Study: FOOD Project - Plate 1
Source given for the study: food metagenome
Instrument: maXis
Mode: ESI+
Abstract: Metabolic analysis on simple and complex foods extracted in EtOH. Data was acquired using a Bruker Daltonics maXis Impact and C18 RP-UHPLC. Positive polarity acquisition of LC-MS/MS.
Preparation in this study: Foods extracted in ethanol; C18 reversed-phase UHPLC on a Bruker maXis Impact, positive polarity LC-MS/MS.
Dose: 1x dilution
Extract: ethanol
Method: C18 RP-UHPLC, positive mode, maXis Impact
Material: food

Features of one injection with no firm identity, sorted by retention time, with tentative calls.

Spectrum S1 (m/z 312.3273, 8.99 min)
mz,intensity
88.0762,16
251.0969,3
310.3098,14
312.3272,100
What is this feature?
Tentative composition C20H42NO+.

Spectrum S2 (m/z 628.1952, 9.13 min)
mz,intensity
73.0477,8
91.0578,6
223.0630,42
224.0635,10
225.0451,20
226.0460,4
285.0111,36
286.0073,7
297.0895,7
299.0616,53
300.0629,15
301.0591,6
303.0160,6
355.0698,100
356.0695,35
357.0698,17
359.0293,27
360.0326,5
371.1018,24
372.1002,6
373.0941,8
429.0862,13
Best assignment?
Reads as siloxane background ion. Estimated probability 0.95.

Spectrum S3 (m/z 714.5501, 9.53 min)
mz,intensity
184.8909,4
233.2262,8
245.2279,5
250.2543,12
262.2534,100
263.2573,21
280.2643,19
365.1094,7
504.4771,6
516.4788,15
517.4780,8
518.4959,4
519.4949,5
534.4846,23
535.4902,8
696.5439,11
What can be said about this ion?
A weak lead: HexCer 34:2;O3, C40H75NO9, [M+H]+. Estimated probability 0.53.
Peak formulas, by exact mass: 696.5439 C40H74NO8+ (loss of H2O); 519.4949 C38H63+; 518.4959 C34H64NO2+; 517.4780 C38H61+; 516.4788 C34H62NO2+; 504.4771 C33H62NO2+; 280.2643 C18H34NO+; 262.2534 C18H32N+; 250.2543 C17H32N+; 245.2279 C18H29+; 233.2262 C17H29+

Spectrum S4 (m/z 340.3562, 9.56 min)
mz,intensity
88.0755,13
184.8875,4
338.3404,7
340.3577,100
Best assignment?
Tentative composition C22H46NO+. This scan alone may not settle the call. Estimated probability 0.82.
Peak formulas, by exact mass: 340.3577 precursor; 88.0755 C4H10NO+
Candidates for C22H45NO [M+H]+, with the chance of each: 0.17 Docosanamide, CCCCCCCCCCCCCCCCCCCCCC(N)=O; 0.83 none of these

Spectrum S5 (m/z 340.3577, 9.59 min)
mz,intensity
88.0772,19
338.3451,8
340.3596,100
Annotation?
Composition C22H46NO+; not identified further. This scan alone may not settle the call.

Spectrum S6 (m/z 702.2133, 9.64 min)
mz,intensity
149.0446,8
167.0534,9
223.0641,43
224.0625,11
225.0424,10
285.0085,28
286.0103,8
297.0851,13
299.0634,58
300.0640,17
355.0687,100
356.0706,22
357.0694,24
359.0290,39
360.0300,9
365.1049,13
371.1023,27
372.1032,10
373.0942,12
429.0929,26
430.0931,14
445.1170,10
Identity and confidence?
Reads as siloxane background ion. Estimated probability 0.95.

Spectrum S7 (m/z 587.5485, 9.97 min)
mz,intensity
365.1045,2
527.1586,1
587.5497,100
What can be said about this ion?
Composition C36H72N2NaO2+; not identified further. Another ion of the same compound would help confirm this.

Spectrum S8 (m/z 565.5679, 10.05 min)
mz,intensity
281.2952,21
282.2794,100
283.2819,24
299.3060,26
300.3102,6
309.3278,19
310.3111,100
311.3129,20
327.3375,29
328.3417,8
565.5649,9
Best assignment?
[M+H]+ of C36H72N2O2; probably N-[2-(hexadecanoylamino)ethyl]octadecanamide, CCCCCCCCCCCCCCCCCC(=O)NCCNC(=O)CCCCCCCCCCCCCCC or a near isomer. Estimated probability 0.73.
Peak formulas, by exact mass: 565.5649 precursor; 327.3375 C20H43N2O+; 310.3111 C20H40NO+; 309.3278 C20H41N2+; 299.3060 C18H39N2O+; 282.2794 C18H36NO+; 281.2952 C18H37N2+
Candidates for C36H72N2O2 [M+H]+, with the chance of each: 0.73 N-[2-(hexadecanoylamino)ethyl]octadecanamide, CCCCCCCCCCCCCCCCCC(=O)NCCNC(=O)CCCCCCCCCCCCCCC; 0.27 none of these
